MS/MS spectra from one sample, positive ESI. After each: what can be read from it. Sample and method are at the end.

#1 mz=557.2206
557.2209	999	C24H38NaO13+ precursor
471.1822	113
453.1726	161	C20H30NaO10+
385.1460	223	C16H26NaO9+
367.1362	487	C16H24NaO8+
299.1106	420	C12H20NaO7+
281.0993	853	C12H18NaO6+
213.0738	318	C8H14NaO5+
195.0628	646	C8H12NaO4+
159.0796	48
89.0468	40
57.9056	38
Likely CC(O)CC(=O)OC(C)CC(=O)OC(C)CC(=O)OC(C)CC(=O)OC(C)CC(=O)OC(C)CC(=O)O (C24H38O13, [M+Na]+). Class: Carboxylic acids and derivatives. It comes off at 283 s.
Possible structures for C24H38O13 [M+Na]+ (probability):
  CC(O)CC(=O)OC(C)CC(=O)OC(C)CC(=O)OC(C)CC(=O)OC(C)CC(=O)OC(C)CC(=O)O, p=79%
  not listed, p=21%

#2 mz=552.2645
534.3359	92
259.1189	122
241.1062	90	C12H17O5+
155.0707	302	C8H11O3+
136.1365	62
110.0374	60
105.0544	59	C4H9O3+
87.0442	125	C4H7O2+
80.0931	47
69.0339	999	C4H5O+
58.0737	53
56.9180	43
Likely CC(O)CC(=O)OC(C)CC(=O)OC(C)CC(=O)OC(C)CC(=O)OC(C)CC(=O)OC(C)CC(=O)O (C24H38O13, [M+NH4]+). Class: Carboxylic acids and derivatives. It comes off at 284 s.
Possible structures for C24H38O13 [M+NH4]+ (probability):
  CC(O)CC(=O)OC(C)CC(=O)OC(C)CC(=O)OC(C)CC(=O)OC(C)CC(=O)OC(C)CC(=O)O, p=77%
  not listed, p=23%

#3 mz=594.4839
594.4846	94	C34H64N3O5+ precursor
449.3735	313	C27H49N2O3+
350.2691	90	C21H36NO3+
304.2636	999	C20H34NO+
168.1384	203	C10H18NO+
166.1591	786	C11H20N+
156.1384	319	C9H18NO+
149.1326	676	C11H17+
146.1175	465	C7H16NO2+
139.1117	241	C9H15O+
121.1012	199	C9H13+
107.0856	316	C8H11+
100.1121	673	C6H14N+
98.0601	167	C5H8NO+
97.0650	55	C6H9O+
93.0699	324	C7H9+
84.0812	58	C5H10N+
81.0701	361	C6H9+
79.0545	95	C6H7+
69.0702	96	C5H9+
67.0546	111	C5H7+
56.0500	94	C3H6N+
Ion formula probably C34H64N3O5+. It comes off at 288 s.

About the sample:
Source given for the study: environmental samples
Instrument: Q Exactive
Preparation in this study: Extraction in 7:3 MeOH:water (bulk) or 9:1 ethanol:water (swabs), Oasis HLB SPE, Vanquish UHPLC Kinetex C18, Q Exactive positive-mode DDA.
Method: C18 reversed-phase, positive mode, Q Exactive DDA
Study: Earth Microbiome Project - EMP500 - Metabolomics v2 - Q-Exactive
